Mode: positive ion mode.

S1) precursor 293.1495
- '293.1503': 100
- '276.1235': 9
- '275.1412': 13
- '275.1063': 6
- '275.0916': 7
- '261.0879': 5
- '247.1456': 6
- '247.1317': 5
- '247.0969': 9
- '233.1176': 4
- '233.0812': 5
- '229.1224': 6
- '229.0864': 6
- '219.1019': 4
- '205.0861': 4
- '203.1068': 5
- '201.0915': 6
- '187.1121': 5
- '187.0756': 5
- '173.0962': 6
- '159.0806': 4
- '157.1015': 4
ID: Best ion formula, uncertain: C15H21N2O4+. Estimated probability 0.57. Eluted at 651 s.
Annotated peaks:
  293.1503 C15H21N2O4+ precursor
  276.1235 C15H18NO4+ loss of NH3
  247.0969 C14H15O4+ loss of CH6N2
  233.1176 C14H17O3+ loss of CH4N2O
  233.0812 C13H13O4+ loss of C2H8N2
  229.0864 C14H13O3+ loss of CH8N2O
  219.1019 C13H15O3+ loss of C2H6N2O
  205.0861 C12H13O3+ loss of C3H8N2O
  203.1068 C13H15O2+ loss of C2H6N2O2
  201.0915 C13H13O2+ loss of C2H8N2O2
  187.1121 C13H15O+ loss of C2H6N2O3
  187.0756 C12H11O2+ loss of C3H10N2O2
  173.0962 C12H13O+ loss of C3H8N2O3
  159.0806 C11H11O+ loss of C4H10N2O3
  157.1015 C12H13+ loss of C3H8N2O4

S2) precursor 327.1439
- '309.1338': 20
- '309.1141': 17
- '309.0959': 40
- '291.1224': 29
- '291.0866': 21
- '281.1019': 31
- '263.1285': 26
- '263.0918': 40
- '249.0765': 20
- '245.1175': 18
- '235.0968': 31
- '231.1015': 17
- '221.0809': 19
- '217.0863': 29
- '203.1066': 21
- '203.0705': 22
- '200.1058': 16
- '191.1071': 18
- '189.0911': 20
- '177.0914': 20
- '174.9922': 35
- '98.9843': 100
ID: Best ion formula, uncertain: C16H23O7+. Estimated probability 0.57. Eluted at 650 s.
Annotated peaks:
  309.1338 C16H21O6+ loss of H2O
  291.1224 C16H19O5+ loss of 2 H2O
  281.1019 C14H17O6+ loss of C2H6O
  263.1285 C15H19O4+ loss of CH2O2 + H2O
  263.0918 C14H15O5+ loss of C2H8O2
  249.0765 C13H13O5+ loss of C3H10O2
  245.1175 C15H17O3+ loss of CH6O4
  235.0968 C13H15O4+ loss of C3H8O3
  231.1015 C14H15O3+ loss of C2H8O4
  221.0809 C12H13O4+ loss of C4H10O3
  217.0863 C13H13O3+ loss of C3H10O4
  203.1066 C13H15O2+ loss of C3H8O5
  191.1071 C12H15O2+ loss of C4H8O5
  189.0911 C12H13O2+ loss of C4H10O5
  177.0914 C11H13O2+ loss of C5H10O5

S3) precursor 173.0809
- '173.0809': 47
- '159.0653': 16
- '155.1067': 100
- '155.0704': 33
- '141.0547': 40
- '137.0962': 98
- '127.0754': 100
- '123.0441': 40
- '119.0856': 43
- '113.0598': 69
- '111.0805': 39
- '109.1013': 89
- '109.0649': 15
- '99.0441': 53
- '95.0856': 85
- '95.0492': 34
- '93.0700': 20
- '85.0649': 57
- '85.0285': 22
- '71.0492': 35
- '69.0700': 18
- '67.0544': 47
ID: C8H13O4+; most likely C8H12O4 as [M+H]+. No structure assigned. Estimated probability 0.75. Eluted at 650 s.
Annotated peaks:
  173.0809 C8H13O4+ precursor
  159.0653 C7H11O4+ loss of CH2
  155.0704 C8H11O3+ loss of H2O
  141.0547 C7H9O3+ loss of CH4O
  127.0754 C7H11O2+ loss of CH2O2
  123.0441 C7H7O2+ loss of CH6O2
  113.0598 C6H9O2+ loss of C2H4O2
  111.0805 C7H11O+ loss of CH2O3
  109.0649 C7H9O+ loss of CH2O2 + H2O
  99.0441 C5H7O2+ loss of C3H6O2
  95.0856 C7H11+ loss of CH2O4
  95.0492 C6H7O+ loss of C2H6O3
  93.0700 C7H9+ loss of CH4O4
  85.0649 C5H9O+ loss of C3H4O3
  85.0285 C4H5O2+ loss of C4H8O2
  71.0492 C4H7O+ loss of C4H6O3
  69.0700 C5H9+ loss of C3H4O4
  67.0544 C5H7+ loss of C3H6O4

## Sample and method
Listed for the study as a whole: Synechococcus, environmental samples
MS platform: Q Exactive HF
Preparation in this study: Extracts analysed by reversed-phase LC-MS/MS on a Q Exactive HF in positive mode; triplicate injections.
Method: positive mode LC-MS/MS, Q Exactive HF
Material: marine dissolved organic matter
Dataset: DOM Interlab-LCMS 2021 - Lab24
Tags: InterLab Study, DOM
MassIVE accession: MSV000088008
